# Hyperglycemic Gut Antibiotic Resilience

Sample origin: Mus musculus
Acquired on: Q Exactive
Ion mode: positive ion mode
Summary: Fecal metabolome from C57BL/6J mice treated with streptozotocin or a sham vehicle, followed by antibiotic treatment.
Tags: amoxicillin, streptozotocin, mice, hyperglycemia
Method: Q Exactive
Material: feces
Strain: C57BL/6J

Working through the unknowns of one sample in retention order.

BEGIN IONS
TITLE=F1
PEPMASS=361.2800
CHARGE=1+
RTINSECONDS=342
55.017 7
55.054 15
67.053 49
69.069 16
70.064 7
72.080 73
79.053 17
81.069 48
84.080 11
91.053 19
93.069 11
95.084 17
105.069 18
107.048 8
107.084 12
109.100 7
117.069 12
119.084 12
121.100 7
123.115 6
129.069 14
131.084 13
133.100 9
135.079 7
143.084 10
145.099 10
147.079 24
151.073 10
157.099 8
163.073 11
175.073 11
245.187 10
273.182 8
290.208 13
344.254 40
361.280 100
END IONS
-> Precursor loses NH3 to 344.254. By mass alone: 69.069 C5H9+, 55.054 C4H7+, 55.017 C3H3O+.

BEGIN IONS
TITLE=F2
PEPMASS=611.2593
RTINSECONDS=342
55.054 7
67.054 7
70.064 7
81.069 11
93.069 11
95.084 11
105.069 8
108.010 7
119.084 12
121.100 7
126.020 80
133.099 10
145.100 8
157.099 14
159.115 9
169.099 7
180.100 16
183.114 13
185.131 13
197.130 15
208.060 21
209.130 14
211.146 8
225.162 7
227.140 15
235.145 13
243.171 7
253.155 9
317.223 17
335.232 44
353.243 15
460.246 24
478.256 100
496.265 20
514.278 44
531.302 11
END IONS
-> Best ion formula, uncertain: C26H45N2O10S2+. The selected precursor is its M+2 isotope peak. (p = 0.61)

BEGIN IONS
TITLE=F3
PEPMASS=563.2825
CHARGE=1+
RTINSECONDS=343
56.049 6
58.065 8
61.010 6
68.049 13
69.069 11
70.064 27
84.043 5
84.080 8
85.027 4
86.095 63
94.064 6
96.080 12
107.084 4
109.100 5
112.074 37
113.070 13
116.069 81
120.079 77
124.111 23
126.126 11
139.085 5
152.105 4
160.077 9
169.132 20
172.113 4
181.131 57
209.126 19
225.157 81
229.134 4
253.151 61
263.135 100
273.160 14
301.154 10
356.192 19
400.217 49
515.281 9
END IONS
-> By mass alone: 58.065 C3H8N+, 56.049 C3H6N+.

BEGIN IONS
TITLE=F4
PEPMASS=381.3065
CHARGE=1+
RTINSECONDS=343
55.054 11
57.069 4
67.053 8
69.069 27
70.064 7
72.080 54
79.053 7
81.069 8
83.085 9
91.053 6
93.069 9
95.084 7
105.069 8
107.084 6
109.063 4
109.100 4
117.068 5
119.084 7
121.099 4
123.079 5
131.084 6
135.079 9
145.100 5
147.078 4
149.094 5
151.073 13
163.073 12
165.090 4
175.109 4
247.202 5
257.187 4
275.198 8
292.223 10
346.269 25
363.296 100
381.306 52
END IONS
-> Precursor loses H2O to 363.296, H2O + NH3 to 346.269. By mass alone: 55.054 C4H7+.

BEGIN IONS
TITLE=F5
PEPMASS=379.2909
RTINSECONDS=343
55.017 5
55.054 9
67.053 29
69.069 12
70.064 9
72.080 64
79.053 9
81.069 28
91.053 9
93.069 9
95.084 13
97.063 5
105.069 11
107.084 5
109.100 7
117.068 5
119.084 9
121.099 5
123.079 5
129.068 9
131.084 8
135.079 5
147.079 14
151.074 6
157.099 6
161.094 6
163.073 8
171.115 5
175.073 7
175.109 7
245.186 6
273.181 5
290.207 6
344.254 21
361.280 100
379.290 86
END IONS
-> Precursor loses H2O to 361.280, H2O + NH3 to 344.254. By mass alone: 55.054 C4H7+.

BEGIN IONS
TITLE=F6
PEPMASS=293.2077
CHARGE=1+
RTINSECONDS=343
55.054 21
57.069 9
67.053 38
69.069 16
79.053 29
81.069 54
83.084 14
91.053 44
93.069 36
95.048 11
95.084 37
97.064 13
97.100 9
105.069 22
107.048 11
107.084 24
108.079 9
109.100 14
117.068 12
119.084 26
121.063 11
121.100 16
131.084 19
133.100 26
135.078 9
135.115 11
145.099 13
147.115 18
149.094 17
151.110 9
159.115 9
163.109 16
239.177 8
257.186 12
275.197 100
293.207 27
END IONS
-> Precursor loses H2O to 275.197, 2 H2O to 257.186. By mass alone: 57.069 C4H9+, 55.054 C4H7+.

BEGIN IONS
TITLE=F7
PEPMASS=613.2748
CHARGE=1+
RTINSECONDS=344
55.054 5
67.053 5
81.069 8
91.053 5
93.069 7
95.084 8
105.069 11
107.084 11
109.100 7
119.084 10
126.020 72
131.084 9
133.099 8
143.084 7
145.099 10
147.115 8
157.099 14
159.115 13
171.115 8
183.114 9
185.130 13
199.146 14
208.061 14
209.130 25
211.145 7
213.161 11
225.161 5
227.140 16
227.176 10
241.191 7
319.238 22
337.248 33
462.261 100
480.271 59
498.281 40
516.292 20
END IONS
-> Best ion formula, uncertain: C26H47N2O10S2+. The selected precursor is its M+2 isotope peak.

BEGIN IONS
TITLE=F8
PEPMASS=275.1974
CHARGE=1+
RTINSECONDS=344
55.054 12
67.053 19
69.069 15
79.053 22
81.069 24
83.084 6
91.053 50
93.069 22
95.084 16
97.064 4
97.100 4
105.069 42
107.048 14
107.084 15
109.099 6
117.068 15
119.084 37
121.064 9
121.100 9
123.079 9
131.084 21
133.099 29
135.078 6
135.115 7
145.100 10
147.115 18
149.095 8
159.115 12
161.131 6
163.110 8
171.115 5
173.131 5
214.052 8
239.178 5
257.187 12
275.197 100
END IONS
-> Precursor loses H2O to 257.187. By mass alone: 55.054 C4H7+.

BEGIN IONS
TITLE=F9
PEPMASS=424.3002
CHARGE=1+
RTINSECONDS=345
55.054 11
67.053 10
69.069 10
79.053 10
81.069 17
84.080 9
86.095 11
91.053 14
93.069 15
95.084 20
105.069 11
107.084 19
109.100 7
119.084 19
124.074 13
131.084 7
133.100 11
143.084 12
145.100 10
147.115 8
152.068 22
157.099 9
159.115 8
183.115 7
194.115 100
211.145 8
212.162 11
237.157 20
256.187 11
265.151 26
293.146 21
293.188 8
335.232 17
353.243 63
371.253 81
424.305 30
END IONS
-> By mass alone: 55.054 C4H7+.

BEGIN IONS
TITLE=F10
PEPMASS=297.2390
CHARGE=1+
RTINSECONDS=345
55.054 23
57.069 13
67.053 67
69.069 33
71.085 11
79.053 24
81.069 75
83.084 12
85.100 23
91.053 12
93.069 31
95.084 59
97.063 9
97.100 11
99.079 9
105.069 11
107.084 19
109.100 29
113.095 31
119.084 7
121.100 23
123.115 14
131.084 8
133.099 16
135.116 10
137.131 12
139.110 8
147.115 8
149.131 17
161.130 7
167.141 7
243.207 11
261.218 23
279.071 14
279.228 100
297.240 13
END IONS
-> Precursor loses H2O to 279.228, 2 H2O to 261.218, 3 H2O to 243.207. By mass alone: 71.085 C5H11+, 57.069 C4H9+, 55.054 C4H7+.

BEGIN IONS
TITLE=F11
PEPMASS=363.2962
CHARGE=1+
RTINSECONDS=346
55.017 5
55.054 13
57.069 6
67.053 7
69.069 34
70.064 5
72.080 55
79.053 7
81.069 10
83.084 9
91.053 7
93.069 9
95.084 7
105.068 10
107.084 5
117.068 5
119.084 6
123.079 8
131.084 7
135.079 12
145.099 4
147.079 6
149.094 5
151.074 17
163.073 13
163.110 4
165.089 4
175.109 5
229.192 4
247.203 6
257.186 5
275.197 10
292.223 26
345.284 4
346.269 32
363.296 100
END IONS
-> Precursor loses NH3 to 346.269. By mass alone: 57.069 C4H9+, 55.054 C4H7+, 55.017 C3H3O+.

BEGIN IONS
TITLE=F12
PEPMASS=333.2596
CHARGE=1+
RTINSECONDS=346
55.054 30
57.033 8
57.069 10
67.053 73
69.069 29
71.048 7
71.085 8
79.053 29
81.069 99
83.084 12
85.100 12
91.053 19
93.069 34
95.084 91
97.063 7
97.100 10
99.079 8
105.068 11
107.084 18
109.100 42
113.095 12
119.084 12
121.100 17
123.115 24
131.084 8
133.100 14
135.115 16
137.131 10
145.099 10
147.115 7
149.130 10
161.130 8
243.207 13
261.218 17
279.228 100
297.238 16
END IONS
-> Precursor loses 2 H2O to 297.238, 3 H2O to 279.228. By mass alone: 57.069 C4H9+, 57.033 C3H5O+, 55.054 C4H7+.

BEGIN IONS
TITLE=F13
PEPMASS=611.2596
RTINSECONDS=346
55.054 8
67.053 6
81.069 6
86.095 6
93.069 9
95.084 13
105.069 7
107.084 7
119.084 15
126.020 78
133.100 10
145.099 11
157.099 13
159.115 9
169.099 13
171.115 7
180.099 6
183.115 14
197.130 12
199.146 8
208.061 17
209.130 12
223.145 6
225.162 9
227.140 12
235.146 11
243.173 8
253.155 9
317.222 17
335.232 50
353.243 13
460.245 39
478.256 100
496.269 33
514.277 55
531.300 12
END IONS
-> Best ion formula, uncertain: C26H45N2O10S2+. The selected precursor is its M+2 isotope peak. (p = 0.58)

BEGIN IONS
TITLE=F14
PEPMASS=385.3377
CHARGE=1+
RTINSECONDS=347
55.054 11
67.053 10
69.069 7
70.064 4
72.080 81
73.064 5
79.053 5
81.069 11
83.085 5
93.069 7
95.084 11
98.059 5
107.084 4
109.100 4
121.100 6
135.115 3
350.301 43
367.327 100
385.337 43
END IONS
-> Precursor loses H2O to 367.327, H2O + NH3 to 350.301. By mass alone: 55.054 C4H7+.

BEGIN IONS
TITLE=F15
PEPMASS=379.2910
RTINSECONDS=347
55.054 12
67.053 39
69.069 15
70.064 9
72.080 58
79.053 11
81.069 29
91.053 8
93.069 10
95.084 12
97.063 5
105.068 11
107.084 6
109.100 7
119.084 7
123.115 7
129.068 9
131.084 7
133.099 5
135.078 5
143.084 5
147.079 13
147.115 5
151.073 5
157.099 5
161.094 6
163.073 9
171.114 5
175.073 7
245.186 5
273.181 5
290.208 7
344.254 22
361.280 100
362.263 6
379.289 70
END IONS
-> Precursor loses H2O to 361.280, H2O + NH3 to 344.254. By mass alone: 55.054 C4H7+.

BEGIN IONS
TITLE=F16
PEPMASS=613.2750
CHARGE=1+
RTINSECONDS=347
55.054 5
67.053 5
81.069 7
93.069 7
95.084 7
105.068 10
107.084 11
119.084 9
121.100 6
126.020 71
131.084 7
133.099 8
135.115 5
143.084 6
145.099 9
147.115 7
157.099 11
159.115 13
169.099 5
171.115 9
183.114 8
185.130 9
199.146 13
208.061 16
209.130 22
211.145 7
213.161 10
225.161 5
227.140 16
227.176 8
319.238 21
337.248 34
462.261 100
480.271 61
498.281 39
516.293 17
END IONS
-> Best ion formula, uncertain: C26H47N2O10S2+. The selected precursor is its M+2 isotope peak.
